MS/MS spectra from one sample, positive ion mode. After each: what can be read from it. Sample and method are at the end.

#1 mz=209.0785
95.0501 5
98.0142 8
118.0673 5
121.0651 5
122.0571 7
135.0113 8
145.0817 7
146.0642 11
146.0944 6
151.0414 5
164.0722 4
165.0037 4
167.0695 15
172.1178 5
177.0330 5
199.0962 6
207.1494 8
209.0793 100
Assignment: Best ion formula, uncertain: C9H14NaO4+. Another ion of the same compound would help confirm this. Eluted at 0.7 min.

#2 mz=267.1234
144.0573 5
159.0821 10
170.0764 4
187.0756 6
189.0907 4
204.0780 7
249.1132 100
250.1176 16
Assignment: Ion formula C14H19O5+; adduct and structure open. A better scan would help confirm this. Eluted at 2.5 min.

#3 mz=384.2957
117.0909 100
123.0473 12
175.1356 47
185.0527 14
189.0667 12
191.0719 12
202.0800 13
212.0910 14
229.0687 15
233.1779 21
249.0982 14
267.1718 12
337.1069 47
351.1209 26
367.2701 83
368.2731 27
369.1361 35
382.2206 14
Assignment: Best ion formula, uncertain: C18H42NO7+. Eluted at 3.5 min.

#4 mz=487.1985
146.0384 5
153.0550 6 C8H9O3+
271.0802 5 C12H15O7+
325.1440 100 C20H21O4+
326.1473 19
327.1516 6
449.3047 5
484.3064 4
485.2479 8
Assignment: Best ion formula, uncertain: C26H31O9+. A better scan would help confirm this. Estimated probability 0.82. Eluted at 3.9 min.

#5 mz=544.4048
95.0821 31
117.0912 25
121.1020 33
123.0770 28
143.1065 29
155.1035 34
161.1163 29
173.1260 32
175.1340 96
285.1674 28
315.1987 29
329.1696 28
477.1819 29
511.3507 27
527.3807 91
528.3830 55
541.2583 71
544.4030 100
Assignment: Fragments with one fitting formula: 143.1065 C8H15O2+, 117.0912 C6H13O2+. Eluted at 4.2 min.

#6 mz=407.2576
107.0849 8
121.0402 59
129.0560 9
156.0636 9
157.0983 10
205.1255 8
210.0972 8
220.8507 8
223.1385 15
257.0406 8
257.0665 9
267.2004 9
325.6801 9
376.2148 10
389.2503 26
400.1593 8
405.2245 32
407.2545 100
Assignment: Losses from the precursor: CH5N to 376.2148. Fragments with one fitting formula: 107.0849 C8H11+. Eluted at 4.8 min.

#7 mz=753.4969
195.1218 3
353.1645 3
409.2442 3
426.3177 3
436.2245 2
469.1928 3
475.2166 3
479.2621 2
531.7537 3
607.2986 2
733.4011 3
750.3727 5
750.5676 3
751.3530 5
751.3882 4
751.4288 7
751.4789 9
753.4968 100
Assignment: Unassigned. Eluted at 4.9 min.

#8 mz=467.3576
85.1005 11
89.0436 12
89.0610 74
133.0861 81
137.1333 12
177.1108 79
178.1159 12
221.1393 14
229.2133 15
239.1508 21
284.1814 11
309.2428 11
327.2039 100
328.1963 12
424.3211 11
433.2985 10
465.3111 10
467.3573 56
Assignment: Best ion formula, uncertain: C24H51O8+. Eluted at 5.7 min.

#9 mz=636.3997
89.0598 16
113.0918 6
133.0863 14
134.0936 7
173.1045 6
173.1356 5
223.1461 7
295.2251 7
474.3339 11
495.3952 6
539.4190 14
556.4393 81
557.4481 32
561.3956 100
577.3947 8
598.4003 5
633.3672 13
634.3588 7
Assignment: Best ion formula, uncertain: C28H62NO12S+. A better scan would help confirm this. Eluted at 5.8 min.

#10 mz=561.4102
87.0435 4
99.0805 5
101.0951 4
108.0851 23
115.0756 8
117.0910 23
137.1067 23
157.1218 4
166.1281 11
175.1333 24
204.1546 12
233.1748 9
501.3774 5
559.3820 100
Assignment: Fragments with one fitting formula: 137.1067 C8H13N2+, 117.0910 C6H13O2+, 115.0756 C6H11O2+, 99.0805 C6H11O+. Eluted at 7.1 min.

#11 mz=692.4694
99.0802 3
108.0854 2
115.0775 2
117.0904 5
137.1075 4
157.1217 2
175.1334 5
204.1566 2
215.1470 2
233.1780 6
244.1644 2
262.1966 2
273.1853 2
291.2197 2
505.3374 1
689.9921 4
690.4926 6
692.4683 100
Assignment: Fragments with one fitting formula: 137.1075 C8H13N2+, 99.0802 C6H11O+. Eluted at 7.6 min.

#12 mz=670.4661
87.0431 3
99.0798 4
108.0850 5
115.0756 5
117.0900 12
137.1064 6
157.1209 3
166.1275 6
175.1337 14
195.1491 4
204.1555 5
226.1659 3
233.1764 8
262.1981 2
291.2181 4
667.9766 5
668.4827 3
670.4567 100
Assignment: Fragments with one fitting formula: 137.1064 C8H13N2+, 115.0756 C6H11O2+. Eluted at 7.6 min.

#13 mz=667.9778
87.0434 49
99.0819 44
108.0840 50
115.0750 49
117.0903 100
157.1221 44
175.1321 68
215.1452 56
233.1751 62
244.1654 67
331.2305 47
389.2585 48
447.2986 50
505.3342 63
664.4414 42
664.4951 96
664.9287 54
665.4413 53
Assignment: Fragments with one fitting formula: 157.1221 C9H17O2+, 115.0750 C6H11O2+, 87.0434 C4H7O2+. Eluted at 7.7 min.

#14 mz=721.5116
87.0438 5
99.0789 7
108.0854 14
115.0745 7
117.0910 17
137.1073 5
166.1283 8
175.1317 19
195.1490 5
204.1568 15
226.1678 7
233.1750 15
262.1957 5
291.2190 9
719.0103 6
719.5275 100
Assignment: Fragments with one fitting formula: 137.1073 C8H13N2+, 117.0910 C6H13O2+. Eluted at 7.7 min.

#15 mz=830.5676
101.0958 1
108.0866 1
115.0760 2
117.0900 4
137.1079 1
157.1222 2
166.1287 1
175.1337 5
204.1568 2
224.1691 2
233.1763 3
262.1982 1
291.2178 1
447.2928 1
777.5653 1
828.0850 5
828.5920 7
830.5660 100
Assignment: Fragments with one fitting formula: 157.1222 C9H17O2+, 101.0958 C6H13O+. Eluted at 8.2 min.

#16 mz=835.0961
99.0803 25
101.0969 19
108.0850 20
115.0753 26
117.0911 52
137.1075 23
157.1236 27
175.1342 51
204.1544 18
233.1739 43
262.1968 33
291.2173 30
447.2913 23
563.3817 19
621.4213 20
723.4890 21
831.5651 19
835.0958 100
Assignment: Fragments with one fitting formula: 137.1075 C8H13N2+, 117.0911 C6H13O2+, 115.0753 C6H11O2+, 99.0803 C6H11O+. Eluted at 8.4 min.

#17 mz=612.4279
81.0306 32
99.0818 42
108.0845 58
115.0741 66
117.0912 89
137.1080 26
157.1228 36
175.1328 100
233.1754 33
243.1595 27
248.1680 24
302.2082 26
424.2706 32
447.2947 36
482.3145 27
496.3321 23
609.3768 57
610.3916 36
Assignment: Fragments with one fitting formula: 157.1228 C9H17O2+, 117.0912 C6H13O2+. Eluted at 8.7 min.

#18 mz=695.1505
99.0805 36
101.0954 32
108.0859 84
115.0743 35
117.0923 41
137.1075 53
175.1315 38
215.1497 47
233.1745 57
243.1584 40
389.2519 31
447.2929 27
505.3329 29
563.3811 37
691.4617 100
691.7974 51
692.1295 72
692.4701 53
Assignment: Fragments with one fitting formula: 137.1075 C8H13N2+, 99.0805 C6H11O+. Eluted at 9.4 min.

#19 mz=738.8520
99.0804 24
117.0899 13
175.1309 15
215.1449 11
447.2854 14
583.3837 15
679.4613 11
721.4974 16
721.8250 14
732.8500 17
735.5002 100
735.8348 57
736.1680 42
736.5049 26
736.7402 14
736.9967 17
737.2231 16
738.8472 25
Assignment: Losses from the precursor: NH3 to 721.8250. Fragments with one fitting formula: 99.0804 C6H11O+. Eluted at 10.1 min.
